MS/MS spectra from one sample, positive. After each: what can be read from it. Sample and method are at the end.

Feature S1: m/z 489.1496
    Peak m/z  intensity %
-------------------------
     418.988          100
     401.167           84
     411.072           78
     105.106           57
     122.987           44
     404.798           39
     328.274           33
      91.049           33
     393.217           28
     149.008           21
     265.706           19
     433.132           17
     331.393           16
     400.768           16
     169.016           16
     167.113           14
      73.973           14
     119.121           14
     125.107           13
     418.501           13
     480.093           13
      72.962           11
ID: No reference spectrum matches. No formula scored well. Retention time: 2477 s.

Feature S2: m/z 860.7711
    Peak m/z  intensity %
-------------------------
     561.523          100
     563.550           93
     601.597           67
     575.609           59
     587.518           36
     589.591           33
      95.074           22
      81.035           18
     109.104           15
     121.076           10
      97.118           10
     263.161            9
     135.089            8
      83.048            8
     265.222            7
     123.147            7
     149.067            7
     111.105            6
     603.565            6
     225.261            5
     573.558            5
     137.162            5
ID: Ion formula probably C54H102NO6+. Retention time: 2477 s.

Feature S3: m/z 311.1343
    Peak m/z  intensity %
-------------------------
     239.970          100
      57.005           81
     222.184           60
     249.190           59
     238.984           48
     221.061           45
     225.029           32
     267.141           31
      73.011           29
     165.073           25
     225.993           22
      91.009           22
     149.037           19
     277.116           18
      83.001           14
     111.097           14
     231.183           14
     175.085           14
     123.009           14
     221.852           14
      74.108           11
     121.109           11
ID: Reads as siloxane background ion. This scan alone may not settle the call. Estimated probability 0.93. Retention time: 2477 s.

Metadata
Organism or sample type: Homo sapiens
Mass spectrometer: Orbitrap Eclipse
Run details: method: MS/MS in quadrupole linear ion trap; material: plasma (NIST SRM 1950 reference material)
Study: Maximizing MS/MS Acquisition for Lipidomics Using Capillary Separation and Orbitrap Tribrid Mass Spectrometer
